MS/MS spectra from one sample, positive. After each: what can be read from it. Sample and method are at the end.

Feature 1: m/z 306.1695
m/z 71.0858 I 1 | m/z 87.0441 I 25 C4H7O2+ | m/z 88.0475 I 1 | m/z 93.0697 I 1 | m/z 95.0855 I 1 | m/z 99.0803 I 1 | m/z 109.1011 I 1 | m/z 119.0854 I 1 | m/z 122.0600 I 39 C7H8NO+ | m/z 123.0635 I 3 | m/z 135.0803 I 1 | m/z 147.0441 I 2 C9H7O2+ | m/z 149.0960 I 1 | m/z 183.1375 I 1 | m/z 208.0968 I 49 C11H14NO3+ (loss of C6H10O) | m/z 209.1001 I 6 | m/z 220.1333 I 16 C13H18NO2+ (loss of C4H6O2) | m/z 221.1368 I 3 | m/z 288.1952 I 1 | m/z 306.1693 I 100 C17H24NO4+ precursor
-> Ion formula probably C17H24NO4+. Confidence 0.83. Retention 2.9 min.

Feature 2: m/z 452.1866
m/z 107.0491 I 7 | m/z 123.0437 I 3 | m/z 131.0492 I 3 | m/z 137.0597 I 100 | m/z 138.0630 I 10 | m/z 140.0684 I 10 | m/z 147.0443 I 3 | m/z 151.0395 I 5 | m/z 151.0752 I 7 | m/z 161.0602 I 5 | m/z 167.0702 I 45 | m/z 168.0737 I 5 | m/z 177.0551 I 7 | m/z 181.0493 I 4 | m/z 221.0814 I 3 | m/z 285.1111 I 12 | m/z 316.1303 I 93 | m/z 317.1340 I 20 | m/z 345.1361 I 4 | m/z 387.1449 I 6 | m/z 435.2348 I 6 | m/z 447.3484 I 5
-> Small ions: 107.0491 C7H7O+. Ranked ion formulas (unconfirmed): C17H30N3O11+ (score 0.28, explains 85%). Retention 2.6 min.

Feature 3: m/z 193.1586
m/z 81.0701 I 17 C6H9+ | m/z 95.0855 I 21 C7H11+ (loss of C6H10O) | m/z 105.0699 I 53 C8H9+ (loss of C5H12O) | m/z 107.0855 I 20 C8H11+ (loss of C5H10O) | m/z 109.1012 I 40 C8H13+ (loss of C5H8O) | m/z 119.0855 I 30 C9H11+ (loss of C4H10O) | m/z 121.0648 I 15 C8H9O+ (loss of C5H12) | m/z 121.1011 I 27 C9H13+ (loss of C4H8O) | m/z 123.0804 I 20 C8H11O+ (loss of C5H10) | m/z 133.0648 I 65 | m/z 133.1011 I 23 C10H13+ (loss of C3H8O) | m/z 135.0440 I 42 | m/z 135.1167 I 60 C10H15+ (loss of C3H6O) | m/z 137.0960 I 32 C9H13O+ (loss of C4H8) | m/z 147.0439 I 24 | m/z 147.1168 I 30 C11H15+ (loss of C2H6O) | m/z 149.0597 I 27 | m/z 149.1324 I 14 C11H17+ (loss of C2H4O) | m/z 161.0597 I 100 | m/z 167.0283 I 17 | m/z 175.1481 I 35 C13H19+ (loss of H2O) | m/z 193.1584 I 43 C13H21O+ precursor
-> Composition C13H21O+; not identified further. This scan alone may not settle the call. Confidence 0.98. Retention 2.6 min.
Possible structures for C13H20O [M+H]+ (probability): Ionone, CC(=O)C=CC1C(C)=CCCC1(C)C, p=0.11; not listed, p=0.89

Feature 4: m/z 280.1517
m/z 71.0496 I 2 C4H7O+ | m/z 81.0701 I 2 C6H9+ | m/z 93.0700 I 3 C7H9+ | m/z 95.0854 I 2 C7H11+ | m/z 97.0647 I 2 C6H9O+ | m/z 105.0699 I 2 C8H9+ | m/z 107.0493 I 3 C7H7O+ | m/z 107.0854 I 2 C8H11+ | m/z 109.0648 I 4 C7H9O+ | m/z 111.0804 I 2 C7H11O+ | m/z 121.0647 I 2 C8H9O+ | m/z 121.1010 I 2 C9H13+ | m/z 127.0395 I 2 C6H7O3+ | m/z 127.1117 I 2 C8H15O+ | m/z 131.0855 I 2 C10H11+ | m/z 133.1012 I 2 C10H13+ | m/z 139.0750 I 2 C8H11O2+ | m/z 147.1170 I 2 C11H15+ | m/z 217.1224 I 2 | m/z 262.1411 I 16 C13H21NNaO3+ (loss of H2O) | m/z 263.1462 I 2 | m/z 280.1515 I 100 C13H23NNaO4+ precursor
-> Ion C13H23NNaO4+, likely [M+Na]+ of C13H23NO4; structure open. Another ion of the same compound would help confirm this. Confidence 0.82. Retention 3.1 min.

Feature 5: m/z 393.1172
m/z 71.0131 I 5 C3H3O2+ | m/z 107.0493 I 6 C7H7O+ | m/z 123.0439 I 7 C7H7O2+ | m/z 125.0598 I 7 C7H9O2+ | m/z 135.0439 I 7 C8H7O2+ | m/z 137.0597 I 18 C8H9O2+ | m/z 147.0445 I 6 C9H7O2+ | m/z 149.0236 I 8 C8H5O3+ | m/z 151.0390 I 100 C8H7O3+ | m/z 152.0424 I 8 | m/z 153.0547 I 12 C8H9O3+ | m/z 163.0391 I 6 C9H7O3+ | m/z 165.0540 I 6 C9H9O3+ | m/z 167.0703 I 19 C9H11O3+ | m/z 177.0547 I 6 C10H9O3+ | m/z 177.0910 I 10 C11H13O2+ | m/z 178.0625 I 40 C10H10O3+• | m/z 179.0692 I 7 | m/z 193.0856 I 6 C11H13O3+ | m/z 195.0652 I 10 C10H11O4+ | m/z 196.0730 I 26 C10H12O4+• | m/z 197.0445 I 37 C9H9O5+
-> Ion C19H21O9+, likely [M+H]+ of C19H20O9; structure open. Confidence 0.76. Retention 2.8 min.
Possible structures for C19H20O9 [M+H]+ (probability): COc1cc(C(=O)C(CO)Oc2c(OC)cc(C(=O)O)cc2OC)ccc1O (in silico), p=0.18; not listed, p=0.82

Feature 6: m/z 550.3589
m/z 85.0285 I 22 C4H5O2+ | m/z 96.0808 I 36 C6H10N+ | m/z 97.0283 I 10 C5H5O2+ | m/z 107.0492 I 13 C7H7O+ | m/z 137.0596 I 21 C8H9O2+ | m/z 147.0440 I 10 C9H7O2+ | m/z 151.0390 I 15 C8H7O3+ | m/z 161.0600 I 12 C10H9O2+ | m/z 167.0704 I 42 C9H11O3+ | m/z 177.0542 I 14 C10H9O3+ | m/z 219.1013 I 19 C13H15O3+ | m/z 233.1176 I 9 C14H17O3+ | m/z 292.2631 I 24 C19H34NO+ | m/z 310.2744 I 27 C19H36NO2+ | m/z 328.2849 I 31 C19H38NO3+ | m/z 369.1328 I 24 | m/z 370.2959 I 14 C21H40NO4+ | m/z 388.3061 I 100 C21H42NO5+ | m/z 389.3098 I 16 | m/z 401.1598 I 39 | m/z 490.3351 I 14 C25H48NO8+ (loss of C2H4O2) | m/z 550.3593 I 79 C27H52NO10+ precursor
-> Ion formula probably C27H52NO10+. Confidence 0.69. Retention 2.8 min.
Possible structures for C27H51NO10 [M+H]+ (probability): CCC(O)C(O)C(COC1OC(CO)C(O)C(O)C1O)NC(=O)CCCCCCCCCCC1(C)COC1, p=0.08; CCC(O)C(O)C(COC1OC(CO)C(O)C(O)C1O)NC(=O)CCCCCCCCCCC1CCOC1, p=0.03; not listed, p=0.89

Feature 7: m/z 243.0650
m/z 71.0494 I 10 | m/z 73.0650 I 6 | m/z 81.0700 I 8 | m/z 85.0648 I 5 | m/z 91.0543 I 10 C7H7+ | m/z 93.0697 I 6 | m/z 95.0491 I 5 C6H7O+ | m/z 95.0855 I 9 | m/z 97.0648 I 8 | m/z 99.0804 I 11 | m/z 107.0855 I 6 | m/z 113.0595 I 6 | m/z 137.1327 I 5 | m/z 147.0442 I 7 C9H7O2+ (loss of C5H4O2) | m/z 149.0233 I 100 C8H5O3+ (loss of C6H6O) | m/z 150.0269 I 11 | m/z 151.0392 I 10 C8H7O3+ (loss of C6H4O) | m/z 182.1544 I 7 | m/z 183.1378 I 8 | m/z 215.0702 I 95 C13H11O3+ (loss of CO) | m/z 216.0736 I 15 | m/z 243.0650 I 48 C14H11O4+ precursor
-> Ion C14H11O4+, likely [M+H]+ of C14H10O4; structure open. Confidence 0.79. Retention 2.9 min.
Possible structures for C14H10O4 [M+H]+ (probability): 6-hydroxy-3-(4-hydroxyphenyl)-3H-1-benzofuran-2-one, O=C1Oc2cc(O)ccc2C1c1ccc(O)cc1, p=0.21; not listed, p=0.79

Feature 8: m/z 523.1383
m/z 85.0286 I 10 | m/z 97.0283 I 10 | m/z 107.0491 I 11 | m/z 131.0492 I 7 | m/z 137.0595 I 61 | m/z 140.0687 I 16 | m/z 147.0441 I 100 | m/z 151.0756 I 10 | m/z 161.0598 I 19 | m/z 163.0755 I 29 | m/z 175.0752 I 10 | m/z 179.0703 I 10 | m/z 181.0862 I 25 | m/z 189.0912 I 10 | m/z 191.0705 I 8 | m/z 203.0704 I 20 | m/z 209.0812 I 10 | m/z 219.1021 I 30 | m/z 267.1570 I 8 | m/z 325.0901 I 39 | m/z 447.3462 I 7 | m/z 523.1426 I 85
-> Ranked ion formulas (unconfirmed): C31H23O8+ (score 0.64, explains 92%). Under C31H23O8+: main product ions: 209.0812 C11H13O4+, 203.0704 C12H11O3+, 191.0705 C11H11O3+, 189.0912 C12H13O2+, 179.0703 C10H11O3+, 175.0752 C11H11O2+, 163.0755 C10H11O2+, 161.0598 C10H9O2+, 151.0756 C9H11O2+, 147.0441 C9H7O2+, 137.0595 C8H9O2+, 131.0492 C9H7O+, 107.0491 C7H7O+, 97.0283 C5H5O2+, 85.0286 C4H5O2+. Retention 2.3 min.

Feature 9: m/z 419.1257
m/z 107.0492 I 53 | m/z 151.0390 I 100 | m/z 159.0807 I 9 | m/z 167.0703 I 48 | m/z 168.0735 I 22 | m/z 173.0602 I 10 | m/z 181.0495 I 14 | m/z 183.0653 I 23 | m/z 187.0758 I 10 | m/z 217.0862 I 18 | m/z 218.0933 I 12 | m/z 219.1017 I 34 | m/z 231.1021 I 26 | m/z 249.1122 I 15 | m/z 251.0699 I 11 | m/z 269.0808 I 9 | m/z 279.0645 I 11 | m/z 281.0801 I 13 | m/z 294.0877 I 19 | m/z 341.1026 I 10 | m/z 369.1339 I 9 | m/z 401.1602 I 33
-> Ranked ion formulas (unconfirmed): C21H24O7P+ (score 0.68, explains 89%). The first would be C21H23O7P as [M+H]+. Under C21H24O7P+: peaks explained: 281.0801 C17H13O4+, 279.0645 C17H11O4+, 269.0808 C16H13O4+, 251.0699 C16H11O3+, 249.1122 C14H17O4+, 231.1021 C14H15O3+, 219.1017 C13H15O3+, 217.0862 C13H13O3+, 187.0758 C12H11O2+, 183.0653 C9H11O4+, 181.0495 C9H9O4+, 173.0602 C11H9O2+, 167.0703 C9H11O3+, 159.0807 C11H11O+, 151.0390 C8H7O3+, 107.0492 C7H7O+. Retention 2.8 min.

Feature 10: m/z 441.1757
m/z 97.0284 I 4 C5H5O2+ | m/z 107.0492 I 2 | m/z 131.0489 I 2 | m/z 137.0599 I 2 | m/z 145.0283 I 2 | m/z 161.0598 I 4 | m/z 163.0390 I 100 C9H7O3+ | m/z 163.0753 I 8 C10H11O2+ | m/z 164.0424 I 10 | m/z 167.0703 I 46 C9H11O3+ | m/z 168.0736 I 6 | m/z 179.0702 I 2 | m/z 181.0501 I 2 | m/z 181.0860 I 2 | m/z 193.0859 I 11 C11H13O3+ | m/z 325.0916 I 7 C15H17O8+ | m/z 355.1539 I 3
-> [M+H]+ of C21H28O10; probably O=C(C=Cc1ccc(O)c(O)c1)OCC1OC(OC2CCCCC2O)C(O)C(O)C1O or a near isomer. Confidence 0.81. Retention 2.6 min.
Possible structures for C21H28O10 [M+H]+ (probability): Grandidentoside, O=C(C=Cc1ccc(O)c(O)c1)OC1C(OC2CCCCC2O)OC(CO)C(O)C1O, p=0.08; O=C(C=Cc1ccc(O)c(O)c1)OC1C(O)C(CO)OC(OC2CCCCC2O)C1O, p=0.07; O=C(C=Cc1ccc(O)c(O)c1)OCC1OC(OC2CCCCC2O)C(O)C(O)C1O, p=0.04; not listed, p=0.81

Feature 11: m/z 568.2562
m/z 57.0340 I 5 C3H5O+ | m/z 71.0494 I 20 C4H7O+ | m/z 73.0287 I 6 C3H5O2+ | m/z 83.0493 I 8 C5H7O+ | m/z 85.0285 I 39 C4H5O2+ | m/z 111.0439 I 8 C6H7O2+ | m/z 129.0546 I 20 C6H9O3+ | m/z 137.0595 I 6 C8H9O2+ | m/z 137.0960 I 10 C9H13O+ | m/z 147.0650 I 6 C6H11O4+ | m/z 161.0961 I 28 C11H13O+ | m/z 165.0910 I 47 C10H13O2+ | m/z 167.0703 I 34 C9H11O3+ | m/z 189.0907 I 13 C12H13O2+ | m/z 205.0471 I 100 | m/z 207.1016 I 50 C12H15O3+ | m/z 208.1050 I 5 | m/z 217.0854 I 8 C13H13O3+ | m/z 219.0625 I 15 | m/z 225.1120 I 18 C12H17O4+ | m/z 231.1020 I 10 C14H15O3+ | m/z 371.1698 I 8 C18H27O8+
-> Ion C24H42NO14+, likely [M+NH4]+ of C24H38O14; structure open. Confidence 0.98. Retention 2.4 min.

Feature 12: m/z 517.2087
m/z 140.0682 I 11 | m/z 159.0804 I 4 C11H11O+ | m/z 167.0704 I 5 C9H11O3+ | m/z 187.0754 I 6 C12H11O2+ | m/z 189.0912 I 3 | m/z 189.1273 I 5 C13H17O+ | m/z 219.1017 I 3 | m/z 231.1016 I 2 | m/z 249.1120 I 100 C14H17O4+ | m/z 250.1153 I 15 | m/z 415.1754 I 2
-> Ion formula probably C27H33O10+. Confidence 0.63. Retention 2.5 min.

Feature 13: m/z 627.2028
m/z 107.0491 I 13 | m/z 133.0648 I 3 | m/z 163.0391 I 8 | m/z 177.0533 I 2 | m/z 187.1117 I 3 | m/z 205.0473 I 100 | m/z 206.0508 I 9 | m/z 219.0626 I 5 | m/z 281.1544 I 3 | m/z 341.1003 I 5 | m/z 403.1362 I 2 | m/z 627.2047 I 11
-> Small ions: 107.0491 C7H7O+. Retention 2.7 min.

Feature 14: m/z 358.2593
m/z 107.0490 I 18 C7H7O+ | m/z 107.0855 I 23 C8H11+ | m/z 125.0597 I 32 C7H9O2+ | m/z 131.0490 I 21 C9H7O+ | m/z 137.0597 I 82 C8H9O2+ | m/z 151.0752 I 19 C9H11O2+ | m/z 153.0911 I 25 C9H13O2+ | m/z 161.0597 I 42 C10H9O2+ | m/z 167.0704 I 43 C9H11O3+ | m/z 167.1430 I 58 C11H19O+ | m/z 175.0755 I 33 C11H11O2+ | m/z 177.0548 I 35 C10H9O3+ | m/z 179.0703 I 33 C10H11O3+ | m/z 189.0909 I 100 C12H13O2+ | m/z 195.1011 I 25 C11H15O3+ | m/z 203.0697 I 21 | m/z 205.0859 I 32 | m/z 213.1120 I 43 C11H17O4+ | m/z 217.0863 I 56 | m/z 277.1791 I 94 C17H25O3+ (loss of C2H11NO2) | m/z 278.1819 I 19 | m/z 295.1899 I 27 C17H27O4+ (loss of C2H9NO)
-> Ion C19H36NO5+, likely [M+NH4]+ of C19H32O5; structure open. Confidence 0.78. Retention 3.0 min.

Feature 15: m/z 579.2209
m/z 91.9256 I 2 | m/z 95.0495 I 2 C6H7O+ | m/z 107.0491 I 33 C7H7O+ | m/z 111.0440 I 3 C6H7O2+ | m/z 121.0285 I 11 C7H5O2+ | m/z 131.0487 I 2 C9H7O+ | m/z 137.0597 I 7 C8H9O2+ | m/z 139.0393 I 2 C7H7O3+ | m/z 140.0688 I 6 | m/z 147.0444 I 7 C9H7O2+ | m/z 151.0393 I 3 C8H7O3+ | m/z 159.0418 I 7 C8H8NaO2+ | m/z 161.0598 I 2 C10H9O2+ | m/z 163.0380 I 2 C9H7O3+ | m/z 167.0702 I 11 C9H11O3+ | m/z 187.0757 I 3 C12H11O2+ | m/z 191.0705 I 4 C11H11O3+ | m/z 215.0693 I 3 C13H11O3+ | m/z 231.0645 I 2 C13H11O4+ | m/z 265.0696 I 2 | m/z 382.1380 I 2 | m/z 579.2183 I 100 C30H36NaO10+ precursor
-> Ion C30H36NaO10+, likely [M+Na]+ of C30H36O10; structure open. This scan alone may not settle the call. Confidence 0.89. Retention 3.0 min.

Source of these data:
Organism: Mus musculus
Acquired on: Q Exactive
Study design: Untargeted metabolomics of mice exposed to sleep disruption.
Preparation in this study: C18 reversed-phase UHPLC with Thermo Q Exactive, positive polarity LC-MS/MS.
Treatment: sleep disruption (group not specified)
Strain: C57BL/6N
Method: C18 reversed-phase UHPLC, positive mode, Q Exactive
Project: ONR MouseStudy
